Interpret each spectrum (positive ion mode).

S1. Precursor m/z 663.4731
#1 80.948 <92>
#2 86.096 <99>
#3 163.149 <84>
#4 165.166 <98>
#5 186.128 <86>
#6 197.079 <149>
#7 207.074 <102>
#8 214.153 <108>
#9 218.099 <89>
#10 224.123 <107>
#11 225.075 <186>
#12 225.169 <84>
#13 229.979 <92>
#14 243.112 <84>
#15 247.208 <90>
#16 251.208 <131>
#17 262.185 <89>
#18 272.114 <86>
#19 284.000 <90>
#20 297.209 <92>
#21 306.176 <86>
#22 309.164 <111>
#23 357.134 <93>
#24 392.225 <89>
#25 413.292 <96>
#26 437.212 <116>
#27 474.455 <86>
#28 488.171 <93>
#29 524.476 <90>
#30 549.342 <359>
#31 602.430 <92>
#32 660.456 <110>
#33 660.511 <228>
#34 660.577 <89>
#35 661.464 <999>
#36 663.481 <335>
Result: Low-mass fragments fit 163.149 C12H19+, 86.096 C5H12N+. No confident formula. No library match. Eluted at 685 s.

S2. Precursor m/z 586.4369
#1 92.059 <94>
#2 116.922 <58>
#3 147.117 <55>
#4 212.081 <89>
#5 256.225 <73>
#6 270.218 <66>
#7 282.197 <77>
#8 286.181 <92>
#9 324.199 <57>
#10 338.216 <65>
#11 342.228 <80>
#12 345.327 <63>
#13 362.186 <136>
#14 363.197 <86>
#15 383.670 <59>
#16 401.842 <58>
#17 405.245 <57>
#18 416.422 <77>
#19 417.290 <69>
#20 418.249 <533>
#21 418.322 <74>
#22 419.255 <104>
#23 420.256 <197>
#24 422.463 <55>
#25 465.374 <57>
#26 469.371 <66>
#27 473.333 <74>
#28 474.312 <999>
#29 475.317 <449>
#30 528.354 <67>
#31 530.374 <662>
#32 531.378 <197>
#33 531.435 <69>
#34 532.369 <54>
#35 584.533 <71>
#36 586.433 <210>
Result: Likely formula C36H60NO3P ([M+H]+, ion C36H61NO3P+). Likely class: Benzene and substituted derivatives. Estimated probability 0.76. Eluted at 712 s.
Structure candidates for C36H60NO3P [M+H]+, most likely first: CCCCN(CCCC)P(=O)(Oc1ccc(C(C)(C)C)cc1C(C)(C)C)Oc1ccc(C(C)(C)C)cc1C(C)(C)C (in silico) 0.11; CC(C)(C)c1cc(C(C)(C)C)c(OP(N)(=O)Oc2c(C(C)(C)C)cc(C(C)(C)C)cc2C(C)(C)C)c(C(C)(C)C)c1 (in silico) 0.03; something else 0.86
Peak assignments: 147.117 = C11H15+; 362.186 = C20H29NO3P+; 416.422 = C29H54N+; 418.249 = C24H37NO3P+; 474.312 = C28H45NO3P+; 528.354 = C32H51NO3P+; 530.374 = C32H53NO3P+; 586.433 = C36H61NO3P+ (precursor)

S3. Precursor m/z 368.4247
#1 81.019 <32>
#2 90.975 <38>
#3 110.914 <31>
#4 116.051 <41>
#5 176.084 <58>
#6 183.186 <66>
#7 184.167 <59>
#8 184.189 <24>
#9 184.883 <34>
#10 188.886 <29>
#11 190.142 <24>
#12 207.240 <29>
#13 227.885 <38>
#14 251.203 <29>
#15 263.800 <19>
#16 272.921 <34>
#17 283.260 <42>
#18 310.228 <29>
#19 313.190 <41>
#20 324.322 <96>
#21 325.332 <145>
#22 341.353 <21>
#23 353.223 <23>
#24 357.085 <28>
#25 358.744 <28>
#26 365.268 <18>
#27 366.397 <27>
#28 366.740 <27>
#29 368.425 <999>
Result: Ion formula probably C25H54N+. Eluted at 685 s.

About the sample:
Sample origin: Pseudomonas aeruginosa
Instrument: maXis
Preparation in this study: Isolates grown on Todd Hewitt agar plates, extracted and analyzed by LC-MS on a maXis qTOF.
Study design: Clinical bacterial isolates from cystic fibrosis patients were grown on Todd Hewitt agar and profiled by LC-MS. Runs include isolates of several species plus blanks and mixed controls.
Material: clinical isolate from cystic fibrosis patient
Medium: Todd Hewitt agar
Dataset: CF Strains Todd Hewitt Agar
